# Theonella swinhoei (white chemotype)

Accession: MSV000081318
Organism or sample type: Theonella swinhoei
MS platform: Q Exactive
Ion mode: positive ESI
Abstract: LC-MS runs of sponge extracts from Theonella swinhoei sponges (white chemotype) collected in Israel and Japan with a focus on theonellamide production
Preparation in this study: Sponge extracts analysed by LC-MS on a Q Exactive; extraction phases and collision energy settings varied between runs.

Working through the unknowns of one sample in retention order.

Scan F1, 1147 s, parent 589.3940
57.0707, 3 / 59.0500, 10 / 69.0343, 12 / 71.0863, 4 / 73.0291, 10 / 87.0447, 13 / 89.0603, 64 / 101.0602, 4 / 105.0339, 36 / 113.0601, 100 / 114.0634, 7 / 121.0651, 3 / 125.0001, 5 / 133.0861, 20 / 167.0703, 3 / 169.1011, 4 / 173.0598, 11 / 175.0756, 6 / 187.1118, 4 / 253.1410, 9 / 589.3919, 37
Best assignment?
Small ions: 133.0861 C6H13O3+, 113.0601 C6H9O2+, 89.0603 C4H9O2+, 87.0447 C4H7O2+, 73.0291 C3H5O2+, 69.0343 C4H5O+, 59.0500 C3H7O+. Often a marker: 133.0861 (polyethylene glycol unit), 89.0603 (polyethylene glycol unit); isomers are possible.

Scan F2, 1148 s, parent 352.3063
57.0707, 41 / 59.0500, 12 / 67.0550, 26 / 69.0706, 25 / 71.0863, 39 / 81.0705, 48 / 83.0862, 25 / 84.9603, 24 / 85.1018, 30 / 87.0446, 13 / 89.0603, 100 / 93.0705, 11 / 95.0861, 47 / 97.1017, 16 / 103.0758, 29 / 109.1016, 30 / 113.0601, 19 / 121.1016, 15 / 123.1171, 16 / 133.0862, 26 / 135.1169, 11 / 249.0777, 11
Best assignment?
Small ions: 135.1169 C10H15+, 133.0862 C6H13O3+, 123.1171 C9H15+, 121.1016 C9H13+, 113.0601 C6H9O2+, 109.1016 C8H13+, 103.0758 C5H11O2+, 97.1017 C7H13+, 95.0861 C7H11+, 93.0705 C7H9+, 89.0603 C4H9O2+, 87.0446 C4H7O2+, 85.1018 C6H13+, 83.0862 C6H11+, 81.0705 C6H9+, 71.0863 C5H11+, 69.0706 C5H9+, 67.0550 C5H7+, 59.0500 C3H7O+. Often a marker: 133.0862 (polyethylene glycol unit), 89.0603 (polyethylene glycol unit); isomers are possible.

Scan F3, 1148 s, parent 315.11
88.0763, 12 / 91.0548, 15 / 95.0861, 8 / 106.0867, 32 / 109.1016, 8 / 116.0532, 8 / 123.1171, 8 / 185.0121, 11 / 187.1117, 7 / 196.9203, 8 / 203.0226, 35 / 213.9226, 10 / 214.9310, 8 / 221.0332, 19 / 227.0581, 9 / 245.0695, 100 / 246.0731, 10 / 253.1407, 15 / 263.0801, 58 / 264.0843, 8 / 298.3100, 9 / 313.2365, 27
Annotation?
Small ions: 123.1171 C9H15+, 109.1016 C8H13+, 106.0867 C4H12NO2+, 95.0861 C7H11+, 91.0548 C7H7+, 88.0763 C4H10NO+. Often a marker: 91.0548 (benzyl or tropylium); isomers are possible.

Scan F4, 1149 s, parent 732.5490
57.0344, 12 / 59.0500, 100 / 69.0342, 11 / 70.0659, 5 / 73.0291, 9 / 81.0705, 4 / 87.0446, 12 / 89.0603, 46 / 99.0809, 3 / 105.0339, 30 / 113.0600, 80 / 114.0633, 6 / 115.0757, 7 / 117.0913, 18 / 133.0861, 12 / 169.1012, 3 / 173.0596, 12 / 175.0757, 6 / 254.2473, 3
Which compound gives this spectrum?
Small ions: 117.0913 C6H13O2+, 115.0757 C6H11O2+, 113.0600 C6H9O2+, 89.0603 C4H9O2+, 87.0446 C4H7O2+, 73.0291 C3H5O2+, 70.0659 C4H8N+, 69.0342 C4H5O+, 59.0500 C3H7O+, 57.0344 C3H5O+. Often a marker: 89.0603 (polyethylene glycol unit); isomers are possible.

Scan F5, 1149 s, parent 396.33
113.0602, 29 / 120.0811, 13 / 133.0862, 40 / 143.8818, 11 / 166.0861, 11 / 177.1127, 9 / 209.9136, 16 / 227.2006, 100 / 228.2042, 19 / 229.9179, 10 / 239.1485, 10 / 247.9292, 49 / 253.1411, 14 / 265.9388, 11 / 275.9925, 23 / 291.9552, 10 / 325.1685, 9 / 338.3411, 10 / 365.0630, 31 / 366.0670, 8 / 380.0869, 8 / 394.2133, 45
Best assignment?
Small ions: 133.0862 C6H13O3+, 120.0811 C8H10N+, 113.0602 C6H9O2+. Often a marker: 133.0862 (polyethylene glycol unit); isomers are possible.

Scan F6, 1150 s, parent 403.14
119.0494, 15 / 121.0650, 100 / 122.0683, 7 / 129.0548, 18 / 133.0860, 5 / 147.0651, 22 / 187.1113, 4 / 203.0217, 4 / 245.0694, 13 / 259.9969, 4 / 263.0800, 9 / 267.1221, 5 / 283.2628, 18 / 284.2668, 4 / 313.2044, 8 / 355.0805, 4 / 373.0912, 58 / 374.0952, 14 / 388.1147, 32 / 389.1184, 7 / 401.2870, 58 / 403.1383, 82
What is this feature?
Small ions: 129.0548 C6H9O3+, 121.0650 C8H9O+.

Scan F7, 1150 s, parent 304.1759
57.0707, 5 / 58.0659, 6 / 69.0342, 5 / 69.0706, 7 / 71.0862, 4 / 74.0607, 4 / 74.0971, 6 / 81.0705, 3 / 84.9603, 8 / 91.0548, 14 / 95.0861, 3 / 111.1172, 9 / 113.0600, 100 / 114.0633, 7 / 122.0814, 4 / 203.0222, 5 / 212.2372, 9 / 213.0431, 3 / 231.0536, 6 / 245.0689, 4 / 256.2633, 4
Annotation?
Small ions: 113.0600 C6H9O2+, 111.1172 C8H15+, 91.0548 C7H7+, 74.0971 C4H12N+, 69.0706 C5H9+, 58.0659 C3H8N+, 57.0707 C4H9+.

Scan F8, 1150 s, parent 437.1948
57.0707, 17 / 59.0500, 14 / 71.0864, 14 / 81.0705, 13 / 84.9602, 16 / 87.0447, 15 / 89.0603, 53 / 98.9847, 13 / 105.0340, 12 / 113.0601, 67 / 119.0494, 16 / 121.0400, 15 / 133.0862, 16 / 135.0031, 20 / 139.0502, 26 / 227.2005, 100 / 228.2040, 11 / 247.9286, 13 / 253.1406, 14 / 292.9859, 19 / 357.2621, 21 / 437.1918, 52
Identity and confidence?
Small ions: 139.0502 C6H7N2O2+, 133.0862 C6H13O3+, 113.0601 C6H9O2+, 89.0603 C4H9O2+, 87.0447 C4H7O2+, 81.0705 C6H9+, 71.0864 C5H11+. Often a marker: 133.0862 (polyethylene glycol unit), 89.0603 (polyethylene glycol unit); isomers are possible.

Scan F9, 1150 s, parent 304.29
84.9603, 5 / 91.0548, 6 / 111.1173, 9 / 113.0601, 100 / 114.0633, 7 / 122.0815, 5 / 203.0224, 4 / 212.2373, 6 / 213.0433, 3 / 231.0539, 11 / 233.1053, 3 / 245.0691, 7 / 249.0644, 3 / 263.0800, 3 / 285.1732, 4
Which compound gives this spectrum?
Small ions: 91.0548 C7H7+.

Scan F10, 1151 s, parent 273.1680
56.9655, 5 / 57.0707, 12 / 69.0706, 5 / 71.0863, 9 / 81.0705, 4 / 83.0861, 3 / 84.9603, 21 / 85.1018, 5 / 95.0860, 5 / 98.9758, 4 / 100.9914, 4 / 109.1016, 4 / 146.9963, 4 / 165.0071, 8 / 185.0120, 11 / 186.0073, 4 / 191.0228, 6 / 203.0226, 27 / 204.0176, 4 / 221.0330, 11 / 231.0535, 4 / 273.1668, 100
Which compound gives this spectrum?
Small ions: 109.1016 C8H13+, 95.0860 C7H11+, 85.1018 C6H13+, 83.0861 C6H11+, 81.0705 C6H9+, 71.0863 C5H11+, 69.0706 C5H9+, 57.0707 C4H9+.

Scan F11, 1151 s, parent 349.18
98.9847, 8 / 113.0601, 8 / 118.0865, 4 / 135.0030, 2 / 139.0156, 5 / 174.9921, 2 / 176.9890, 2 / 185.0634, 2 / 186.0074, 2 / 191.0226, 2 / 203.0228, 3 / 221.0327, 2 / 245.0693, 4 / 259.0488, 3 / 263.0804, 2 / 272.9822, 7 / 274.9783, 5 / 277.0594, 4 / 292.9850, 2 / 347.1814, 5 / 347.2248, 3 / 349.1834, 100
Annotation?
Small ions: 118.0865 C5H12NO2+, 113.0601 C6H9O2+.

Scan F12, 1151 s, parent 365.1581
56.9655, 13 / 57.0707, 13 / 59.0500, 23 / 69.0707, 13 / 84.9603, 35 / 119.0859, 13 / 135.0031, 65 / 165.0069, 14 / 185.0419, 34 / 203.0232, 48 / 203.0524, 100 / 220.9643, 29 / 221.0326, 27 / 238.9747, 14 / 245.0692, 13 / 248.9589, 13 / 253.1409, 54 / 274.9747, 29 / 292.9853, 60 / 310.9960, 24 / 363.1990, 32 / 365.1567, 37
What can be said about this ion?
Small ions: 119.0859 C9H11+, 69.0707 C5H9+, 59.0500 C3H7O+, 57.0707 C4H9+.

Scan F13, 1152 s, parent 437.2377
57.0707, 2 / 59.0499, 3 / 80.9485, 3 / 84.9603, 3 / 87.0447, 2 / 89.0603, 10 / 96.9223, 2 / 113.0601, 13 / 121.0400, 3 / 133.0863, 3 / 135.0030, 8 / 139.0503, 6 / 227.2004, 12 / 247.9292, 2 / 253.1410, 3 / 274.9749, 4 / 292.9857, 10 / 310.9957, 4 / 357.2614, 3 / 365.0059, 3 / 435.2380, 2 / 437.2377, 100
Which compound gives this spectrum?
Small ions: 139.0503 C6H7N2O2+, 133.0863 C6H13O3+, 113.0601 C6H9O2+, 89.0603 C4H9O2+, 87.0447 C4H7O2+, 59.0499 C3H7O+, 57.0707 C4H9+. Often a marker: 133.0863 (polyethylene glycol unit), 89.0603 (polyethylene glycol unit); isomers are possible.

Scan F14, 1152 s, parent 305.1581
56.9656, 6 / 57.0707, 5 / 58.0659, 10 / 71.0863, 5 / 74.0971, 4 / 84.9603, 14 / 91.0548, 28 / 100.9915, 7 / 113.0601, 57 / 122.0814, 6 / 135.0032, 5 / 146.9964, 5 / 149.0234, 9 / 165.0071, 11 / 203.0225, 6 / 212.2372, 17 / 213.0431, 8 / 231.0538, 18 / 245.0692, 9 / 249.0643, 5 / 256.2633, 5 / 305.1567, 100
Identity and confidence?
Small ions: 122.0814 C4H12NO3+, 113.0601 C6H9O2+, 91.0548 C7H7+, 74.0971 C4H12N+, 71.0863 C5H11+, 58.0659 C3H8N+, 57.0707 C4H9+. Often a marker: 91.0548 (benzyl or tropylium); isomers are possible.

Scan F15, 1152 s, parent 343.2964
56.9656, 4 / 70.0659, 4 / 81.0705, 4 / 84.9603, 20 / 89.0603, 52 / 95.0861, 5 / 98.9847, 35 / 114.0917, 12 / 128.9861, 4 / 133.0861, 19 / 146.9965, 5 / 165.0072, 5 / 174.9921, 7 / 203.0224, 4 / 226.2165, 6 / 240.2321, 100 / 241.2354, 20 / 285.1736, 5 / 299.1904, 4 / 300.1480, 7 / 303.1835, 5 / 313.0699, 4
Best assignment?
Small ions: 133.0861 C6H13O3+, 114.0917 C6H12NO+, 89.0603 C4H9O2+. Often a marker: 133.0861 (polyethylene glycol unit), 89.0603 (polyethylene glycol unit); isomers are possible.

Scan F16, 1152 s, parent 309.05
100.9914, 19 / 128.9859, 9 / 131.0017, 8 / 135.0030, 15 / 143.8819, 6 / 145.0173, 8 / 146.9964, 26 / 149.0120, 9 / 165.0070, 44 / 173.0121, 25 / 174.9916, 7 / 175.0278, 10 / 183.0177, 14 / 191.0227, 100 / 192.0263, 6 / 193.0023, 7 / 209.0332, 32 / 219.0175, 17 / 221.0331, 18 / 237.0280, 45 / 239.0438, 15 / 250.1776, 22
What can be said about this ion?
Reads as metal adduct ion. (p = 0.65)

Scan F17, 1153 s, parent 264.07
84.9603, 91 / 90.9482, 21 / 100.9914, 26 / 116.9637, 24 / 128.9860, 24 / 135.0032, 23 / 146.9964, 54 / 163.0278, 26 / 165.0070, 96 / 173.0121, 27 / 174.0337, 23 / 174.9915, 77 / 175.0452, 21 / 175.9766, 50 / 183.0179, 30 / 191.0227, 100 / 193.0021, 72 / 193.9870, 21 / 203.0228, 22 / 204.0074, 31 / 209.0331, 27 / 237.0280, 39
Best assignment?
Likely iron adduct ion: FeC7H20N4OS+. (p = 0.83)

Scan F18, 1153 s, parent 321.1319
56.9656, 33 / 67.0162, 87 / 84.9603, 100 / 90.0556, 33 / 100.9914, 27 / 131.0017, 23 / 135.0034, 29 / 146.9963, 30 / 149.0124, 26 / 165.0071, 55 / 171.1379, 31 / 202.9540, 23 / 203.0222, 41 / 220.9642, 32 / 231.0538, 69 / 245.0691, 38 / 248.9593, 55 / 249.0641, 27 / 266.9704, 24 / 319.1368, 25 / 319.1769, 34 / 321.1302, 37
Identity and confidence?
Small ions: 90.0556 C3H8NO2+.

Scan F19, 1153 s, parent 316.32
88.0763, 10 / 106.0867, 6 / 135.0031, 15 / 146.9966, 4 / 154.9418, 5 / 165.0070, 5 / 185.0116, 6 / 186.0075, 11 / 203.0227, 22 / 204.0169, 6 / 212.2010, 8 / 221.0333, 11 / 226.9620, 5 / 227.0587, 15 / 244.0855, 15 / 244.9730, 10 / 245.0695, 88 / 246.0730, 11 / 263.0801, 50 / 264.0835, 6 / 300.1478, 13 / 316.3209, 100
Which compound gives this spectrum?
Small ions: 106.0867 C4H12NO2+, 88.0763 C4H10NO+.

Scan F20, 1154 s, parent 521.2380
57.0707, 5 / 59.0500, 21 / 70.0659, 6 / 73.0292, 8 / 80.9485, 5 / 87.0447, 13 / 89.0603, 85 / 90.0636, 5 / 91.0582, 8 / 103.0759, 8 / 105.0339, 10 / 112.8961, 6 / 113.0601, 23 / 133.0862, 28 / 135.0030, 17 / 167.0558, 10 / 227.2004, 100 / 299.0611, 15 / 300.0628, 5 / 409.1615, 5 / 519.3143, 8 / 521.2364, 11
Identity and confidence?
Small ions: 133.0862 C6H13O3+, 113.0601 C6H9O2+, 103.0759 C5H11O2+, 89.0603 C4H9O2+, 87.0447 C4H7O2+, 73.0292 C3H5O2+, 70.0659 C4H8N+, 59.0500 C3H7O+, 57.0707 C4H9+. Often a marker: 133.0862 (polyethylene glycol unit), 89.0603 (polyethylene glycol unit); isomers are possible.

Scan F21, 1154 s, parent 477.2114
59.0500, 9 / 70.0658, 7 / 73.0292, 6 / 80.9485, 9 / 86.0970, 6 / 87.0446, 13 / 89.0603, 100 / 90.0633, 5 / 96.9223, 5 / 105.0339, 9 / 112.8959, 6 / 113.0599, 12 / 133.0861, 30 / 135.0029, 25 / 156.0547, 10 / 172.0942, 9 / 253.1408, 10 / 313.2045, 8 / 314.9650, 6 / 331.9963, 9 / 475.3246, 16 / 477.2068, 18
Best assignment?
Small ions: 133.0861 C6H13O3+, 113.0599 C6H9O2+, 89.0603 C4H9O2+, 87.0446 C4H7O2+, 86.0970 C5H12N+, 73.0292 C3H5O2+, 70.0658 C4H8N+, 59.0500 C3H7O+. Often a marker: 133.0861 (polyethylene glycol unit), 89.0603 (polyethylene glycol unit); isomers are possible.

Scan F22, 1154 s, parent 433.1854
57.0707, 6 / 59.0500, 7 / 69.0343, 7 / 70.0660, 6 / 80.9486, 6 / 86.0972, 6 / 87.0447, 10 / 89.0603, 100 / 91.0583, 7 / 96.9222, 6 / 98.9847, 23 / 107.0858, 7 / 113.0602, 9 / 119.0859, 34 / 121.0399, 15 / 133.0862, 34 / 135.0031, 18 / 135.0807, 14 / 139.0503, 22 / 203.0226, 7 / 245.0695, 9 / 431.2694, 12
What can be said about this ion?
Small ions: 139.0503 C6H7N2O2+, 135.0807 C9H11O+, 133.0862 C6H13O3+, 119.0859 C9H11+, 113.0602 C6H9O2+, 107.0858 C8H11+, 89.0603 C4H9O2+, 87.0447 C4H7O2+, 86.0972 C5H12N+, 70.0660 C4H8N+, 69.0343 C4H5O+, 59.0500 C3H7O+, 57.0707 C4H9+. Often a marker: 133.0862 (polyethylene glycol unit), 89.0603 (polyethylene glycol unit); isomers are possible.
